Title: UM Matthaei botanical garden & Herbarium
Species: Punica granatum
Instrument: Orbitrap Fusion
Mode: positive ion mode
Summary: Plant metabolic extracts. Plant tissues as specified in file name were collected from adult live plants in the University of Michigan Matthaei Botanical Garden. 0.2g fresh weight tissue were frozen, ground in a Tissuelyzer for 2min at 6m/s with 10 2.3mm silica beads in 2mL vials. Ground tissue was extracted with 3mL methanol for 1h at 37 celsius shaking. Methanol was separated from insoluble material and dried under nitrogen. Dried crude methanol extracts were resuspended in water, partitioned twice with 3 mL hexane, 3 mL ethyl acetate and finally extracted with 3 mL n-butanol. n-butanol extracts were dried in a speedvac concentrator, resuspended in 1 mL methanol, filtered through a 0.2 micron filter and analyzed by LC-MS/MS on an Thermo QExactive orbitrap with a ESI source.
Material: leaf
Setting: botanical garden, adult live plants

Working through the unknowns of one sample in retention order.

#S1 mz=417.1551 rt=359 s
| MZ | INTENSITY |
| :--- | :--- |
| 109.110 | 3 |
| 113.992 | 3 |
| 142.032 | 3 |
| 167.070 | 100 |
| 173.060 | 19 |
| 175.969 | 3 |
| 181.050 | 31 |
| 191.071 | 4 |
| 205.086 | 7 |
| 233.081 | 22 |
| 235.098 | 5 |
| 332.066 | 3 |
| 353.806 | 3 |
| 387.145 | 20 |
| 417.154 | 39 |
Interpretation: [M+H-H2O]+ of C22H26O9; best candidate, uncertain: Ciwujiatone, COc1cc(C(=O)C2COC(c3cc(OC)c(O)c(OC)c3)C2CO)cc(OC)c1O. Likely class: Furanoid lignans.
Chance of each structure for C22H26O9 [M+H-H2O]+: Ciwujiatone, COc1cc(C(=O)C2COC(c3cc(OC)c(O)c(OC)c3)C2CO)cc(OC)c1O, p=59%; COc1cc(C2OCC3C2COC3(O)c2cc(OC)c(O)c(OC)c2)cc(OC)c1O (in silico), p=3%; something else, p=38%
Annotated peaks: 167.070 = C9H11O3+; 173.060 = C11H9O2+; 181.050 = C9H9O4+; 205.086 = C12H13O3+; 233.081 = C13H13O4+; 235.098 = C13H15O4+; 387.145 = C21H23O7+ loss of CH2O; 417.154 = C22H25O8+ precursor

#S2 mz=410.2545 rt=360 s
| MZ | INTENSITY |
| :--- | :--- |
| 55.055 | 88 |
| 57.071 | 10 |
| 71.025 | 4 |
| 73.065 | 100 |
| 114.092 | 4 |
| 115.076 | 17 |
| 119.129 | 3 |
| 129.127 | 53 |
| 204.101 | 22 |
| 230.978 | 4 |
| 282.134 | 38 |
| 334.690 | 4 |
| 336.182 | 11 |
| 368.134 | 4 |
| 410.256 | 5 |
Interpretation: Ion C22H36NO6+, likely [M+H]+ of C22H35NO6; structure open.
Annotated peaks: 55.055 = C4H7+; 57.071 = C4H9+; 73.065 = C4H9O+; 115.076 = C6H11O2+; 129.127 = C8H17O+; 204.101 = C12H14NO2+; 282.134 = C14H20NO5+; 336.182 = C18H26NO5+ loss of C4H10O; 410.256 = C22H36NO6+ precursor

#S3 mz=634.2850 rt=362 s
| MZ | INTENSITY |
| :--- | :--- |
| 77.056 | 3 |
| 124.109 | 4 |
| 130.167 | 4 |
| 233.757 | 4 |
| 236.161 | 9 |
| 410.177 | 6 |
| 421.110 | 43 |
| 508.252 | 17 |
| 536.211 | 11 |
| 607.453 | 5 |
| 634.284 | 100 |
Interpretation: Tentative composition C30H45NNaO12+. This ion alone may not settle the call.
Annotated peaks: 124.109 = C6H15NNa+; 421.110 = C18H22NaO10+; 508.252 = C24H39NNaO9+; 634.284 = C30H45NNaO12+ precursor

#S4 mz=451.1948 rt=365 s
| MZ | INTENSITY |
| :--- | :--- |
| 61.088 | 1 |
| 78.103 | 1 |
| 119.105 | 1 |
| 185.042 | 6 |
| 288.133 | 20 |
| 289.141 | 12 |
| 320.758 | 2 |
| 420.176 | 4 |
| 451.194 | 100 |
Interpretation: Tentatively CCCCOCC=Cc1cc(OC)c(OC2OC(CO)C(O)C(O)C2O)c(OC)c1 or a related isomer (C21H32O9, [M+Na]+). Likely class: Organooxygen compounds.
Chance of each structure for C21H32O9 [M+Na]+: CCCCOCC=Cc1cc(OC)c(OC2OC(CO)C(O)C(O)C2O)c(OC)c1, p=64%; something else, p=36%
Annotated peaks: 185.042 = C6H10NaO5+; 288.133 = C15H21NaO4+•; 289.141 = C15H22NaO4+; 420.176 = C20H29NaO8+•; 451.194 = C21H32NaO9+ precursor

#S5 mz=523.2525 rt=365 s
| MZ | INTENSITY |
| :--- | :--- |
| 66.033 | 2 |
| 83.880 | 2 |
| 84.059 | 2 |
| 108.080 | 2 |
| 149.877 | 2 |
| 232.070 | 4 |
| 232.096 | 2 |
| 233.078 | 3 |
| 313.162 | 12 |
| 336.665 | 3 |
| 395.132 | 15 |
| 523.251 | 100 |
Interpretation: Tentative composition C27H39O10+. This scan alone may not settle the call.

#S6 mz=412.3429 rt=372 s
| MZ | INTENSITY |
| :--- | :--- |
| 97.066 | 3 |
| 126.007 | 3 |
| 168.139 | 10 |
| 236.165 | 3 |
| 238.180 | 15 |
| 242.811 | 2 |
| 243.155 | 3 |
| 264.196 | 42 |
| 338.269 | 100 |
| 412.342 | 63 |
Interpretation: Tentative composition C24H46NO4+.
Annotated peaks: 168.139 = C10H18NO+; 238.180 = C14H24NO2+; 338.269 = C20H36NO3+ loss of C4H10O; 412.342 = C24H46NO4+ precursor

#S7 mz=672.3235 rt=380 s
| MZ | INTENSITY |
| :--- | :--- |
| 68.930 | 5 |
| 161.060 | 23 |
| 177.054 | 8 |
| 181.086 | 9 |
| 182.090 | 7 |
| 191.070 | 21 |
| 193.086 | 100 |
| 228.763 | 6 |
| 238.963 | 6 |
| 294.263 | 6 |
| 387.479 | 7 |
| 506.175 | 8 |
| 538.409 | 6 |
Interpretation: Ion C32H50NO14+, likely [M+NH4]+ of C32H46O14; structure open. This scan alone may not settle the call.
Annotated peaks: 161.060 = C10H9O2+; 181.086 = C10H13O3+; 191.070 = C11H11O3+; 193.086 = C11H13O3+

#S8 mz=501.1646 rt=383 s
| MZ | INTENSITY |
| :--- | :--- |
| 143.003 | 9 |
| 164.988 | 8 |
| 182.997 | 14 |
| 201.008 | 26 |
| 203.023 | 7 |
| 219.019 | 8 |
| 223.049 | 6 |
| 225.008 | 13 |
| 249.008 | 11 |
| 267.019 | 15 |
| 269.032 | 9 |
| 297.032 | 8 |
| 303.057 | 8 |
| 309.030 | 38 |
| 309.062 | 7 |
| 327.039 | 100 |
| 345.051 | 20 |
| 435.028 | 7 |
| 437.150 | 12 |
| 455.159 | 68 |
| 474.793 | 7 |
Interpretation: Neutral losses: CH2O2 to 455.159, CH2O2 + H2O to 437.150. Ranked ion formulas (unconfirmed): C20H29N4O9S+ (93% of fragment height).

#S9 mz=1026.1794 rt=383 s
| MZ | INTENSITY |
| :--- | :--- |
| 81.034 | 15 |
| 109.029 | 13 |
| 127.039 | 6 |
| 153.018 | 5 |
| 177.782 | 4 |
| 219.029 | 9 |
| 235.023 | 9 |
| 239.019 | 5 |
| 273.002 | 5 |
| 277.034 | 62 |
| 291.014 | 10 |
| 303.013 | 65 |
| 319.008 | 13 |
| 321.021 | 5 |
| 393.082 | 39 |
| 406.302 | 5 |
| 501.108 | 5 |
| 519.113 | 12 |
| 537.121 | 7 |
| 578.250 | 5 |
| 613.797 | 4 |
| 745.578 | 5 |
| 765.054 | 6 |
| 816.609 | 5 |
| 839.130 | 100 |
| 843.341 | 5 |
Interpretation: Tentative composition C45H40NO27+. Likely class: Tannins.
Annotated peaks: 81.034 = C5H5O+; 109.029 = C6H5O2+; 153.018 = C7H5O4+; 219.029 = C11H7O5+; 235.023 = C11H7O6+; 239.019 = C10H7O7+; 277.034 = C13H9O7+; 291.014 = C13H7O8+; 393.082 = C18H17O10+; 501.108 = C17H25O17+; 519.113 = C24H23O13+; 765.054 = C34H21O21+; 839.130 = C38H31O22+

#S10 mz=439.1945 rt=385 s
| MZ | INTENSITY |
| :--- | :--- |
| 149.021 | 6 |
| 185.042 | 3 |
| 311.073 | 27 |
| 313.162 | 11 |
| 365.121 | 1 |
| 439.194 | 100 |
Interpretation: Ion C20H32NaO9+, likely [M+Na]+ of C20H32O9; structure open.
Annotated peaks: 149.021 = C6H6NaO3+; 185.042 = C6H10NaO5+; 311.073 = C12H16NaO8+; 313.162 = C14H26NaO6+; 439.194 = C20H32NaO9+ precursor

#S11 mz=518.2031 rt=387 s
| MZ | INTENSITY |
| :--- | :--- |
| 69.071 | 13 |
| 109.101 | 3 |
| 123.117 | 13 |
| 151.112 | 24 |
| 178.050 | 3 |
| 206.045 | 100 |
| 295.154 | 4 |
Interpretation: Ion C26H32NO10+, likely [M+H]+ of C26H31NO10; structure open.
Annotated peaks: 69.071 = C5H9+; 123.117 = C9H15+; 151.112 = C10H15O+; 206.045 = C10H8NO4+

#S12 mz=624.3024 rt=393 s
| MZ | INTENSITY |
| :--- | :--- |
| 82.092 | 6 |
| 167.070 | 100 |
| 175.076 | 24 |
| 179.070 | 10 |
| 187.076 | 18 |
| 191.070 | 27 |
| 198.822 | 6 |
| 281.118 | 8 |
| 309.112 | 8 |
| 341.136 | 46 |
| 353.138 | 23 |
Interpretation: Ion C31H46NO12+, likely [M+NH4]+ of C31H42O12; structure open.
Chance of each structure for C31H42O12 [M+NH4]+: CCCCOCC=Cc1cc(OC)c2c(c1)C(COC1OC(CO)C(O)C(O)C1O)C(c1cc(OC)c(O)c(OC)c1)O2 (in silico), p=12%; CCCCOCC=Cc1cc(OC)c2c(c1)C(CO)C(c1cc(OC)c(OC3OC(CO)C(O)C(O)C3O)c(OC)c1)O2 (in silico), p=5%; something else, p=83%
Annotated peaks: 167.070 = C9H11O3+; 175.076 = C11H11O2+; 179.070 = C10H11O3+; 187.076 = C12H11O2+; 191.070 = C11H11O3+; 281.118 = C18H17O3+; 309.112 = C19H17O4+

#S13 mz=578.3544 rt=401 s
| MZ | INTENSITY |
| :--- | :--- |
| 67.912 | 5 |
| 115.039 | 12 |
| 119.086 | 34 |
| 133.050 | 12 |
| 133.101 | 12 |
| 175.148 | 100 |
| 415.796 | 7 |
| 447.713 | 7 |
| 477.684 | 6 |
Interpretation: Ranked ion formulas (unconfirmed): C28H52NO11+ (72% of fragment height). Assuming C28H52NO11+: fragments: 175.148 C13H19+, 133.101 C10H13+, 133.050 C5H9O4+, 119.086 C9H11+, 115.039 C5H7O3+.

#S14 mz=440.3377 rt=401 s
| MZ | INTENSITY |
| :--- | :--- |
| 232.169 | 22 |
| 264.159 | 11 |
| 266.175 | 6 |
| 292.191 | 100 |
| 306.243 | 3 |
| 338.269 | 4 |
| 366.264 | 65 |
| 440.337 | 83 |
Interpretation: Ranked ion formulas (unconfirmed): C25H46NO5+ (61% of fragment height).

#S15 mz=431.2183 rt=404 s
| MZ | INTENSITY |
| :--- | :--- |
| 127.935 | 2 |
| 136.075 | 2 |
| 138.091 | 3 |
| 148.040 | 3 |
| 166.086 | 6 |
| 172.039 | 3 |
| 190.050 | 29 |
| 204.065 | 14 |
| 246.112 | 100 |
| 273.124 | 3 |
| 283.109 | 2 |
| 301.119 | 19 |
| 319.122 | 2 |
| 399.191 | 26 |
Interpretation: Ion C23H31N2O6+, likely [M+H]+ of C23H30N2O6; structure open.
Annotated peaks: 166.086 = C9H12NO2+; 190.050 = C10H8NO3+; 204.065 = C11H10NO3+; 246.112 = C14H16NO3+; 301.119 = C16H17N2O4+; 399.191 = C22H27N2O5+ loss of CH4O

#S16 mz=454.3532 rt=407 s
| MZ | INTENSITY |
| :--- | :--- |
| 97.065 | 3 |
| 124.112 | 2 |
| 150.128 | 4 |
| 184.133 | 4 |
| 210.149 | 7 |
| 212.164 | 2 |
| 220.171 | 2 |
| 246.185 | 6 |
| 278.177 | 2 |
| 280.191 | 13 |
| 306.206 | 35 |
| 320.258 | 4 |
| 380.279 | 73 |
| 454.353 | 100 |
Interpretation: Ranked ion formulas (unconfirmed): C26H48NO5+ (76% of fragment height). Assuming C26H48NO5+: main product ions: 380.279 C22H38NO4+, 320.258 C20H34NO2+, 280.191 C16H26NO3+, 246.185 C16H24NO+, 210.149 C12H20NO2+, 184.133 C10H18NO2+, 150.128 C10H16N+.

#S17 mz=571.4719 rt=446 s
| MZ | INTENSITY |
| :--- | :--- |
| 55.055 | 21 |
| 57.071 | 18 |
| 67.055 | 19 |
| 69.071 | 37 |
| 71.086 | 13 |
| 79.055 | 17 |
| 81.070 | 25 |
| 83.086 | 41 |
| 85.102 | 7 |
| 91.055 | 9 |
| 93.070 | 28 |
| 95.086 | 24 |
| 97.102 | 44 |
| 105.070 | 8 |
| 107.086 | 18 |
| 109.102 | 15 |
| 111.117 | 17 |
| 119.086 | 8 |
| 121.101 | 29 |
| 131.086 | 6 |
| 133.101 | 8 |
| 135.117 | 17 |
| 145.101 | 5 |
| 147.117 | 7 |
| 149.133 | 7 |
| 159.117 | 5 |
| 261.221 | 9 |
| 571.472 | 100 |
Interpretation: Tentative composition C37H63O4+.
Annotated peaks: 55.055 = C4H7+; 57.071 = C4H9+; 67.055 = C5H7+; 69.071 = C5H9+; 71.086 = C5H11+; 79.055 = C6H7+; 81.070 = C6H9+; 83.086 = C6H11+; 85.102 = C6H13+; 91.055 = C7H7+; 93.070 = C7H9+; 95.086 = C7H11+; 97.102 = C7H13+; 105.070 = C8H9+; 107.086 = C8H11+; 109.102 = C8H13+; 111.117 = C8H15+; 119.086 = C9H11+; 121.101 = C9H13+; 131.086 = C10H11+; 133.101 = C10H13+; 135.117 = C10H15+; 145.101 = C11H13+; 147.117 = C11H15+; 149.133 = C11H17+; 159.117 = C12H15+; 261.221 = C18H29O+; 571.472 = C37H63O4+ precursor

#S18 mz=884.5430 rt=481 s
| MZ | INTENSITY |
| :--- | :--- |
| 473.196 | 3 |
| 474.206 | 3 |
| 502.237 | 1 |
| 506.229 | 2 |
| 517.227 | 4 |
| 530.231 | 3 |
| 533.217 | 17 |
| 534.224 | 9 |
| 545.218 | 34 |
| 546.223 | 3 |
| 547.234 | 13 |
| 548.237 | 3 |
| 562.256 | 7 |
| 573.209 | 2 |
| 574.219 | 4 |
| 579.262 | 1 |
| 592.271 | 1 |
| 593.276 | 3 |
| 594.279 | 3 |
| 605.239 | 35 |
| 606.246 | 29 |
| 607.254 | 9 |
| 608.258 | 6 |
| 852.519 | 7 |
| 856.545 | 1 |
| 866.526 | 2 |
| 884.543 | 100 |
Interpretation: Tentative composition C55H71N4O6+. What was isolated is the M+1 isotope of that ion.

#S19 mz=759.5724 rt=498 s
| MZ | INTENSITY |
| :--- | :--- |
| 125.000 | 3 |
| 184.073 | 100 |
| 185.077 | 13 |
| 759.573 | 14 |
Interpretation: Lipid PC 34:2 (C42H80NO8P, [M+H]+); chains and positions are not fixed. What was isolated is the M+1 isotope of that ion.
